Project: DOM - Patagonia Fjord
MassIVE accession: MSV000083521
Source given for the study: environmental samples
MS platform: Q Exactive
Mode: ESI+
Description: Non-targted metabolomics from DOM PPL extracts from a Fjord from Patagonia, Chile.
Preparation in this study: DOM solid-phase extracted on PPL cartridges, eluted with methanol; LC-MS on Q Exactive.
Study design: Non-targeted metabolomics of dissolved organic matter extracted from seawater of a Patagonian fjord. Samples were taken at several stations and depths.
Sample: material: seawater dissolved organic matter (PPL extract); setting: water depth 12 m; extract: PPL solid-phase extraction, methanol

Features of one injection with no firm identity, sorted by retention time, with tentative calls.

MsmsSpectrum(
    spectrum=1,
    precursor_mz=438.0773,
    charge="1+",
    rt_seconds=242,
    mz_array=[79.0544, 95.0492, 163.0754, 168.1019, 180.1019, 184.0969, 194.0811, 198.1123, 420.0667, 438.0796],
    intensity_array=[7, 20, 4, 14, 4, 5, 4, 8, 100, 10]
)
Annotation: Losses from the precursor: H2O to 420.0667. By mass alone: 168.1019 C9H14NO2+, 95.0492 C6H7O+, 79.0544 C6H7+. Ranked ion formulas (unconfirmed): C14H22ClNNaO11+ 0.37; C20H21ClNO6S+ 0.21.

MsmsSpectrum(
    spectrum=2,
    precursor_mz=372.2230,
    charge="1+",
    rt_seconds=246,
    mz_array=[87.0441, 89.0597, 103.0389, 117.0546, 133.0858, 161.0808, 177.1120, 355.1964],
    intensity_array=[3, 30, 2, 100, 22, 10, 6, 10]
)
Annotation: [M+NH4]+ of C15H30O9, probably COC(=O)COCCOCCOCCOCCOCCOCCO.
Candidates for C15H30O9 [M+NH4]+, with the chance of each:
  COC(=O)COCCOCCOCCOCCOCCOCCO (73%)
  O=C(O)CCOCCOCCOCCOCCOCCOCCO (5%)
  something else (22%)
Assigned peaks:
  m/z 355.1964 C15H31O9+
  m/z 177.1120 C8H17O4+ (piece *CCOCCOCCOCCO)
  m/z 161.0808 C7H13O4+
  m/z 117.0546 C5H9O3+
  m/z 89.0597 C4H9O2+ (piece *CCOCCO)

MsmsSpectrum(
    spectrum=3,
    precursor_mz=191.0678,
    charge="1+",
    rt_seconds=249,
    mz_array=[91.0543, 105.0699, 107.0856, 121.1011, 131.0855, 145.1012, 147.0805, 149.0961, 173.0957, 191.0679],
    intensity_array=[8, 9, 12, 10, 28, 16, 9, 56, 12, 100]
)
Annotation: By mass alone: 107.0856 C8H11+, 105.0699 C8H9+, 91.0543 C7H7+.

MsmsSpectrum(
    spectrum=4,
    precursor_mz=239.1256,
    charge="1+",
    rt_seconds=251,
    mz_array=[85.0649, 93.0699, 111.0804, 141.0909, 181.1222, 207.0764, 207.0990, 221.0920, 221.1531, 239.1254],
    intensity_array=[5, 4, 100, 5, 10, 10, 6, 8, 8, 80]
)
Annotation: Ion C11H20NaO4+, likely [M+Na]+ of C11H20O4; structure open. This ion alone may not settle the call.
Assigned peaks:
  m/z 239.1254 precursor
  m/z 207.0990 C10H16NaO3+
  m/z 181.1222 C11H17O2+
  m/z 141.0909 C8H13O2+
  m/z 111.0804 C7H11O+
  m/z 93.0699 C7H9+
  m/z 85.0649 C5H9O+

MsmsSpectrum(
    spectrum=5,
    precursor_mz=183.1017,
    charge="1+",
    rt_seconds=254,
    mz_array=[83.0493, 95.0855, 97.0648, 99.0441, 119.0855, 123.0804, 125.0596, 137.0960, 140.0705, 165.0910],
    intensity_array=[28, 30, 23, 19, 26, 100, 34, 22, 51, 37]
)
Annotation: Ion C10H15O3+, likely [M+H]+ of C10H14O3; structure open.
Assigned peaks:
  m/z 165.0910 C10H13O2+
  m/z 137.0960 C9H13O+
  m/z 125.0596 C7H9O2+
  m/z 119.0855 C9H11+
  m/z 99.0441 C5H7O2+
  m/z 97.0648 C6H9O+
  m/z 95.0855 C7H11+
  m/z 83.0493 C5H7O+

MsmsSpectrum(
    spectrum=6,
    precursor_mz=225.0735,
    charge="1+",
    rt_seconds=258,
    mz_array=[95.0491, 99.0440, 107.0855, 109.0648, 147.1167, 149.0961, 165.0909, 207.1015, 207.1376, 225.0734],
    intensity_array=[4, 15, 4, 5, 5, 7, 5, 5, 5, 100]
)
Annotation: Ion formula probably C9H14NaO5+.
Assigned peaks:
  m/z 225.0734 precursor
  m/z 109.0648 C7H9O+
  m/z 107.0855 C8H11+
  m/z 99.0440 C5H7O2+
  m/z 95.0491 C6H7O+

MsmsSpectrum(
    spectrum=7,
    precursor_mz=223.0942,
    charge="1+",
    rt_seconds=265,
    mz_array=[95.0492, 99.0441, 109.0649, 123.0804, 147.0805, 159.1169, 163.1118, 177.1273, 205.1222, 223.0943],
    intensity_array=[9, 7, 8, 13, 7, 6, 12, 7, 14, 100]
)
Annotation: Ion C10H16NaO4+, likely [M+Na]+ of C10H16O4; structure open. This scan alone may not settle the call.
Assigned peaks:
  m/z 223.0943 precursor
  m/z 147.0805 C10H11O+
  m/z 109.0649 C7H9O+
  m/z 99.0441 C5H7O2+
  m/z 95.0492 C6H7O+

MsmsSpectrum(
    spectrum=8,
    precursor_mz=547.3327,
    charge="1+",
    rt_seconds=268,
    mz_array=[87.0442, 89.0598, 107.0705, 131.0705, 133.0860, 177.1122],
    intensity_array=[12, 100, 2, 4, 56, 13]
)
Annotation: [M+H]+ of C24H50O13, probably dodecaethylene glycol, OCCOCCOCCOCCOCCOCCOCCOCCOCCOCCOCCOCCO. Class: Organooxygen compounds.
Candidates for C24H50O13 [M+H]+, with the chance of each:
  dodecaethylene glycol, OCCOCCOCCOCCOCCOCCOCCOCCOCCOCCOCCOCCO (84%)
  something else (16%)
Assigned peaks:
  m/z 177.1122 C8H17O4+ (piece *CCOCCOCCOCCO)
  m/z 89.0598 C4H9O2+ (piece *CCOCCO)
  m/z 87.0442 C4H7O2+

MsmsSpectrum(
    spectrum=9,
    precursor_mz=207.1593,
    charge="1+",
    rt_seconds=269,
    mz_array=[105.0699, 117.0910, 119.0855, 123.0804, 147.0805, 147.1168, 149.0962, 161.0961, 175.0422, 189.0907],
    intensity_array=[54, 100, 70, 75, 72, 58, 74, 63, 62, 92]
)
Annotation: Ion formula probably C10H23O4+.

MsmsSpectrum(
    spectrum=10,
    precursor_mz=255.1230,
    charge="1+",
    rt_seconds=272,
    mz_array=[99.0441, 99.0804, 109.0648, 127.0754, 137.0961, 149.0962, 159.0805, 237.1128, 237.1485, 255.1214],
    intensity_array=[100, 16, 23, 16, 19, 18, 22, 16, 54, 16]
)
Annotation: Ion formula probably C13H19O5+.
Assigned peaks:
  m/z 255.1214 precursor
  m/z 237.1128 C13H17O4+
  m/z 159.0805 C11H11O+
  m/z 137.0961 C9H13O+
  m/z 127.0754 C7H11O2+
  m/z 109.0648 C7H9O+
  m/z 99.0804 C6H11O+
  m/z 99.0441 C5H7O2+

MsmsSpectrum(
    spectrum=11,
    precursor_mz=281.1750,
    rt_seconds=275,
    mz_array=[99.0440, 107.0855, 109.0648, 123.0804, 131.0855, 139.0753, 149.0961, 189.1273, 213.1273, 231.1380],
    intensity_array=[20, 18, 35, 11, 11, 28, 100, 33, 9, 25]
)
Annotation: Ion C16H25O4+, likely [M+H]+ of C16H24O4; structure open.
Assigned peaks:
  m/z 231.1380 C15H19O2+
  m/z 213.1273 C15H17O+
  m/z 189.1273 C13H17O+
  m/z 139.0753 C8H11O2+
  m/z 131.0855 C10H11+
  m/z 109.0648 C7H9O+
  m/z 107.0855 C8H11+
  m/z 99.0440 C5H7O2+

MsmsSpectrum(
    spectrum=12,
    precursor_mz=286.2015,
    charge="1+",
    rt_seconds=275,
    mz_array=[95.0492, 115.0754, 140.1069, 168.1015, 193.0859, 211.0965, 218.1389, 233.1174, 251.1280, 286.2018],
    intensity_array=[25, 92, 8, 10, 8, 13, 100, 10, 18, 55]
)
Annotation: Ion formula probably C15H28NO4+.
Assigned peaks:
  m/z 286.2018 precursor
  m/z 218.1389 C10H20NO4+
  m/z 168.1015 C9H14NO2+
  m/z 140.1069 C8H14NO+
  m/z 115.0754 C6H11O2+
  m/z 95.0492 C6H7O+

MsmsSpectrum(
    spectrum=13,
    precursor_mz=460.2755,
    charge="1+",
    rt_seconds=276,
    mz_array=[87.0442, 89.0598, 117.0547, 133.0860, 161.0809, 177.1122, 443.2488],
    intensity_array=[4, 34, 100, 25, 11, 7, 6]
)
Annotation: [M+NH4]+ of C19H38O11, probably COC(=O)COCCOCCOCCOCCOCCOCCOCCOCCO. Class: Carboxylic acids and derivatives.
Candidates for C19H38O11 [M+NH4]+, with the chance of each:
  COC(=O)COCCOCCOCCOCCOCCOCCOCCOCCO (74%)
  O=C(O)CCOCCOCCOCCOCCOCCOCCOCCOCCO (5%)
  something else (21%)
Assigned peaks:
  m/z 443.2488 C19H39O11+
  m/z 177.1122 C8H17O4+ (piece *CCOCCOCCOCCO)
  m/z 161.0809 C7H13O4+
  m/z 117.0547 C5H9O3+
  m/z 89.0598 C4H9O2+ (piece *CCOCCO)

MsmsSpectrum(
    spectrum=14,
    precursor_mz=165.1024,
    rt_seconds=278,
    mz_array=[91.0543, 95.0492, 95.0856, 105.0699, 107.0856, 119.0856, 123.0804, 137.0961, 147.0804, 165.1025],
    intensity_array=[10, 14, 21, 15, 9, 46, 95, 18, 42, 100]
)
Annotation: Ion C9H13N2O+, likely [M+H]+ of C9H12N2O; structure open.
Assigned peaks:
  m/z 165.1025 precursor
  m/z 107.0856 C8H11+
  m/z 105.0699 C8H9+
  m/z 95.0856 C7H11+
  m/z 95.0492 C6H7O+
  m/z 91.0543 C7H7+

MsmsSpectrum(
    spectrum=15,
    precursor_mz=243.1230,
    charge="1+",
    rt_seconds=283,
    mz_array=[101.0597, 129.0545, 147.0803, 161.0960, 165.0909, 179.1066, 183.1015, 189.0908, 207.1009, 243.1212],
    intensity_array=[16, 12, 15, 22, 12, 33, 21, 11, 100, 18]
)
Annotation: Ion C12H19O5+, likely [M+H]+ of C12H18O5; structure open.
Assigned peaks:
  m/z 243.1212 precursor
  m/z 207.1009 C12H15O3+
  m/z 189.0908 C12H13O2+
  m/z 183.1015 C10H15O3+
  m/z 179.1066 C11H15O2+
  m/z 165.0909 C10H13O2+
  m/z 161.0960 C11H13O+
  m/z 147.0803 C10H11O+
  m/z 129.0545 C6H9O3+
  m/z 101.0597 C5H9O2+

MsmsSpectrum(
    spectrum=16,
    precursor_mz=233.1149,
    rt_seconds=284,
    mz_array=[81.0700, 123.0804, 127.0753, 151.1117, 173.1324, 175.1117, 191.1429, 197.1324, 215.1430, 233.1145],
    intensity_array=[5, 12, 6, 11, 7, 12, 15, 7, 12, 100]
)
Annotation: Ion C12H18NaO3+, likely [M+Na]+ of C12H18O3; structure open.
Assigned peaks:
  m/z 233.1145 precursor
  m/z 175.1117 C12H15O+
  m/z 151.1117 C10H15O+
  m/z 127.0753 C7H11O2+
  m/z 81.0700 C6H9+

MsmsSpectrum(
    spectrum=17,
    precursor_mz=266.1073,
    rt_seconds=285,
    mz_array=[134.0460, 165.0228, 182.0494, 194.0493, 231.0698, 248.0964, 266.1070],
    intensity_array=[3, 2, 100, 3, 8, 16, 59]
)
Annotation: [M+H]+ of C11H15N5OS, probably CSc1nc(NCC=C(C)CO)c2[nH]cnc2n1. Class: Imidazopyrimidines.
Candidates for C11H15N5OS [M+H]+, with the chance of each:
  CSc1nc(NCC=C(C)CO)c2[nH]cnc2n1 (80%)
  something else (20%)
Assigned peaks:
  m/z 266.1070 precursor
  m/z 248.0964 C11H14N5S+
  m/z 231.0698 C11H11N4S+
  m/z 182.0494 C6H8N5S+ (piece *Nc1nc(SC)nc2nc[nH]c12)

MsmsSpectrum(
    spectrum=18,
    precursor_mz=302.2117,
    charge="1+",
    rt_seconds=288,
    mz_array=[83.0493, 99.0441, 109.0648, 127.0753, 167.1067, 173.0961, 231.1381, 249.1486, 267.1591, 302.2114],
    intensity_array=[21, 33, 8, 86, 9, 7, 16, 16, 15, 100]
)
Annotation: Ion formula probably C19H28NO2+.
Assigned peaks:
  m/z 302.2114 precursor
  m/z 231.1381 C15H19O2+
  m/z 173.0961 C12H13O+
  m/z 167.1067 C10H15O2+
  m/z 127.0753 C7H11O2+
  m/z 109.0648 C7H9O+
  m/z 99.0441 C5H7O2+
  m/z 83.0493 C5H7O+

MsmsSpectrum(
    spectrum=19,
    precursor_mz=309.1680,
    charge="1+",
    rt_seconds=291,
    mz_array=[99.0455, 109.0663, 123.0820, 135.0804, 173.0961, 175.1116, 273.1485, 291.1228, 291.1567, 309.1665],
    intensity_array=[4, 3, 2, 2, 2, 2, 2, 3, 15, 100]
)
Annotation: Ion formula probably C15H26NaO5+. This ion alone may not settle the call.
Assigned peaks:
  m/z 309.1665 precursor
  m/z 291.1567 C15H24NaO4+
  m/z 175.1116 C12H15O+
  m/z 173.0961 C12H13O+

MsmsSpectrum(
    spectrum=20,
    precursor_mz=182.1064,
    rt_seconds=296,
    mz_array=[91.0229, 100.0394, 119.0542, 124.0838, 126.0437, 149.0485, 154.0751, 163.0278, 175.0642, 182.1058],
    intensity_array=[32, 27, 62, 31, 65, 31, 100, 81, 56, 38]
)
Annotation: Losses from the precursor: C2H4 to 154.0751, C4H8 to 126.0437.

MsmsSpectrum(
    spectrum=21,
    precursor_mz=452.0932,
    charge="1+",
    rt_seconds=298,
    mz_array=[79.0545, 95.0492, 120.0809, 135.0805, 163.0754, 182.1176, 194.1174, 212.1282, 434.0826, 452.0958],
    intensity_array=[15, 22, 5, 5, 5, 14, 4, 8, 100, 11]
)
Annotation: Losses from the precursor: H2O to 434.0826. Ranked ion formulas (unconfirmed): C14H24NNaO12P+ 0.51; C18H18N3O11+ 0.20; C25H19NNaO4S+ 0.10. If right, neutral C14H24NO12P, [M+Na]+. If C14H24NNaO12P+: peaks explained: 434.0826 C14H22NNaO11P+, 212.1282 C11H18NO3+, 194.1174 C11H16NO2+, 182.1176 C10H16NO2+, 163.0754 C10H11O2+, 120.0809 C8H10N+, 95.0492 C6H7O+, 79.0545 C6H7+.

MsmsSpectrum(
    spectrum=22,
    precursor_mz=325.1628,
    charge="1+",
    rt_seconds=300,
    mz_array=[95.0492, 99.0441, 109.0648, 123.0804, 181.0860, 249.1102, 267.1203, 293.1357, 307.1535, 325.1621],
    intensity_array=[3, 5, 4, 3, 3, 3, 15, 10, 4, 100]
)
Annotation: Ion formula probably C15H26NaO6+. This ion alone may not settle the call.
Assigned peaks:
  m/z 325.1621 precursor
  m/z 293.1357 C14H22NaO5+
  m/z 267.1203 C12H20NaO5+
  m/z 249.1102 C12H18NaO4+
  m/z 181.0860 C10H13O3+
  m/z 109.0648 C7H9O+
  m/z 99.0441 C5H7O2+
  m/z 95.0492 C6H7O+

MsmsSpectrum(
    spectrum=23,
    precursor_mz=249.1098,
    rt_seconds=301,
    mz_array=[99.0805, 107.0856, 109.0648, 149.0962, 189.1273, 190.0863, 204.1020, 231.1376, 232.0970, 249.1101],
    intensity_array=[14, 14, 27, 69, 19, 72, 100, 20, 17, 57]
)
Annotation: Ion formula C12H18NaO4+; adduct and structure open. This scan alone may not settle the call. Some main peaks are unassigned, so the spectrum may be mixed.

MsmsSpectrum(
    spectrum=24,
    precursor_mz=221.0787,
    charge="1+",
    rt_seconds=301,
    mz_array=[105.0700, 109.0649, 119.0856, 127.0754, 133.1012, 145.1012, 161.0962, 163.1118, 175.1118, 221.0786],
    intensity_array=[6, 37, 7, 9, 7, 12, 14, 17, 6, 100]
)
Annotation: Ion C10H14NaO4+, likely [M+Na]+ of C10H14O4; structure open.
Assigned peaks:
  m/z 221.0786 precursor
  m/z 127.0754 C7H11O2+
  m/z 119.0856 C9H11+
  m/z 109.0649 C7H9O+
  m/z 105.0700 C8H9+

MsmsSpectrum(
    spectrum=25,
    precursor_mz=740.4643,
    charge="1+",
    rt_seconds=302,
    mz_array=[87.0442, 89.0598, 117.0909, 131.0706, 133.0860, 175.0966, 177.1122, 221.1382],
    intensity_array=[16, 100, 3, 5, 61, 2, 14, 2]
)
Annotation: [M+NH4]+ of C32H66O17, probably HO-PEG16-OH, OCCOCCOCCOCCOCCOCCOCCOCCOCCOCCOCCOCCOCCOCCOCCOCCO.
Candidates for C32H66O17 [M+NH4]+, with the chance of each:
  HO-PEG16-OH, OCCOCCOCCOCCOCCOCCOCCOCCOCCOCCOCCOCCOCCOCCOCCOCCO (84%)
  something else (16%)
Assigned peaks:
  m/z 177.1122 C8H17O4+ (piece *CCOCCOCCOCCO)
  m/z 131.0706 C6H11O3+
  m/z 89.0598 C4H9O2+ (piece *CCOCCO)
  m/z 87.0442 C4H7O2+

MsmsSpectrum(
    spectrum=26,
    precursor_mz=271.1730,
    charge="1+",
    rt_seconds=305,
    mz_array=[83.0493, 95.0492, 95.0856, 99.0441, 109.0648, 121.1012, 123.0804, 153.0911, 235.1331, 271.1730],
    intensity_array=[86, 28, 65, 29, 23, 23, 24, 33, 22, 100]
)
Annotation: Ranked ion formulas (unconfirmed): C15H27O2S+ 0.72. If C15H27O2S+: main product ions: 153.0911 C9H13O2+, 109.0648 C7H9O+, 99.0441 C5H7O2+, 95.0856 C7H11+, 95.0492 C6H7O+, 83.0493 C5H7O+.

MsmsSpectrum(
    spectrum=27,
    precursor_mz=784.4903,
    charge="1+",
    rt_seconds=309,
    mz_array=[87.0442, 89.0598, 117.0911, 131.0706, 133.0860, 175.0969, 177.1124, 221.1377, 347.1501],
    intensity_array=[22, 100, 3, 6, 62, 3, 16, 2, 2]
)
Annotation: [M+NH4]+ of C34H70O18, probably HO-PEG17-OH, OCCOCCOCCOCCOCCOCCOCCOCCOCCOCCOCCOCCOCCOCCOCCOCCOCCO.
Candidates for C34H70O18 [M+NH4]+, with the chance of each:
  HO-PEG17-OH, OCCOCCOCCOCCOCCOCCOCCOCCOCCOCCOCCOCCOCCOCCOCCOCCOCCO (87%)
  something else (13%)
Assigned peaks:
  m/z 177.1124 C8H17O4+ (piece *CCOCCOCCOCCO)
  m/z 131.0706 C6H11O3+
  m/z 89.0598 C4H9O2+ (piece *CCOCCO)
  m/z 87.0442 C4H7O2+

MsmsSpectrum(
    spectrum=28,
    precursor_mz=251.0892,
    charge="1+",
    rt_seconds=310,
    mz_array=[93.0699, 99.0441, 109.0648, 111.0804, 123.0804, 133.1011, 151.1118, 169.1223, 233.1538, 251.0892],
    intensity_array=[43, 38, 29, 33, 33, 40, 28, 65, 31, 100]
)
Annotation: Ion C11H16NaO5+, likely [M+Na]+ of C11H16O5; structure open.
Assigned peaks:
  m/z 251.0892 precursor
  m/z 111.0804 C7H11O+
  m/z 109.0648 C7H9O+
  m/z 99.0441 C5H7O2+
  m/z 93.0699 C7H9+

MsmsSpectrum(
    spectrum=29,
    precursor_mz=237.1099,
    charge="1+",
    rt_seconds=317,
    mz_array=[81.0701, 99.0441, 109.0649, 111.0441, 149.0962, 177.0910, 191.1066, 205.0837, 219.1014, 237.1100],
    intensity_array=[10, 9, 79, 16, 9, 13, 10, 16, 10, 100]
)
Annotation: Ion C11H18NaO4+, likely [M+Na]+ of C11H18O4; structure open.
Assigned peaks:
  m/z 237.1100 precursor
  m/z 205.0837 C10H14NaO3+
  m/z 177.0910 C11H13O2+
  m/z 111.0441 C6H7O2+
  m/z 109.0649 C7H9O+
  m/z 99.0441 C5H7O2+
  m/z 81.0701 C6H9+

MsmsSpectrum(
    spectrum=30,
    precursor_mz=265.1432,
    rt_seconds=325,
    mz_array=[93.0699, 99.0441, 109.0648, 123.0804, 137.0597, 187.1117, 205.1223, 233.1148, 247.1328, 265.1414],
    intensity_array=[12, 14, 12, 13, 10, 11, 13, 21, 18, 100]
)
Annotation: Losses from the precursor: H2O to 247.1328, C2H4O2 to 205.1223. By mass alone: 137.0597 C8H9O2+, 109.0648 C7H9O+, 99.0441 C5H7O2+, 93.0699 C7H9+.

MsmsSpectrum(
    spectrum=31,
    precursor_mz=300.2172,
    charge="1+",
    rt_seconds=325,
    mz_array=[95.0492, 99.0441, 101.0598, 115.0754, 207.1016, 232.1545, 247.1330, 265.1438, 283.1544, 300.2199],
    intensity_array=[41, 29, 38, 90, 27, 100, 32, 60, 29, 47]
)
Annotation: Ion formula probably C16H30NO4+.
Assigned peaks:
  m/z 300.2199 precursor
  m/z 232.1545 C11H22NO4+
  m/z 115.0754 C6H11O2+
  m/z 101.0598 C5H9O2+
  m/z 99.0441 C5H7O2+
  m/z 95.0492 C6H7O+

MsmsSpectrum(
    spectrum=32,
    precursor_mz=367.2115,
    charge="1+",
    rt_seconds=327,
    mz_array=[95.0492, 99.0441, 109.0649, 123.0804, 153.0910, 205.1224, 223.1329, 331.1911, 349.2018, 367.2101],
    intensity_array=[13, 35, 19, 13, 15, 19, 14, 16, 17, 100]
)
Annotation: Ion formula C20H31O6+; adduct and structure open. This scan alone may not settle the call.
Assigned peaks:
  m/z 367.2101 precursor
  m/z 349.2018 C20H29O5+
  m/z 331.1911 C20H27O4+
  m/z 223.1329 C13H19O3+
  m/z 205.1224 C13H17O2+
  m/z 153.0910 C9H13O2+
  m/z 109.0649 C7H9O+
  m/z 99.0441 C5H7O2+
  m/z 95.0492 C6H7O+

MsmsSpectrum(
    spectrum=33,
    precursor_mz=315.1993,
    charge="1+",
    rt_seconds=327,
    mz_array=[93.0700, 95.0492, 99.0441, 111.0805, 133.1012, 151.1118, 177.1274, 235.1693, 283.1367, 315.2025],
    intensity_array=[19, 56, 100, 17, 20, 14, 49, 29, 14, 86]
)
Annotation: By mass alone: 151.1118 C10H15O+, 111.0805 C7H11O+, 99.0441 C5H7O2+, 95.0492 C6H7O+, 93.0700 C7H9+. Ranked ion formulas (unconfirmed): C17H31O3S+ 0.43.

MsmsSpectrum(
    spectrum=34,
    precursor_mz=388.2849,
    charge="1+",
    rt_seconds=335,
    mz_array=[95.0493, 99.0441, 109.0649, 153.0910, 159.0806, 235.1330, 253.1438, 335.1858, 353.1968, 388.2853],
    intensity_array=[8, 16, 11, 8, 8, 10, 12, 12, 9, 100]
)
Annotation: Ion formula probably C24H38NO3+.
Assigned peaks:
  m/z 388.2853 precursor
  m/z 235.1330 C14H19O3+
  m/z 159.0806 C11H11O+
  m/z 153.0910 C9H13O2+
  m/z 109.0649 C7H9O+
  m/z 99.0441 C5H7O2+
  m/z 95.0493 C6H7O+
